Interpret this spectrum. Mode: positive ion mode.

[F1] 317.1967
MID [15-50%]: [81.0692 [C6H9+]; 93.0696 [C7H9+]; 95.0856 [C7H11+]; 105.0690 [C8H9+]; 107.0840 [C8H11+]; 109.0650 [C7H9O+]; 119.0835; 121.1011 [C9H13+ (C7H16O6 lost)]; 123.1142; 133.0627; 147.0790 [C10H11O+ (C6H18O5 lost)]; 149.1323 [C11H17+ (C5H12O6 lost)]; 159.1146; 171.1178 [C13H15+ (C3H14O6 lost)]; 189.1312; 203.1016]
HIGH [above 50% of base peak]: [109.1001 [C8H13+]; 161.1327 [C12H17+ (C4H12O6 lost)]]
Best ion formula, uncertain: C16H29O6+. A better scan would help confirm this. Estimated probability 0.58. RT 922 s.

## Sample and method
Species: Eremophila exilifolia
MS platform: micrOTOF-Q II
Sample: material: leaf extract; phylogenetic clade: h; setting: eremean
Project: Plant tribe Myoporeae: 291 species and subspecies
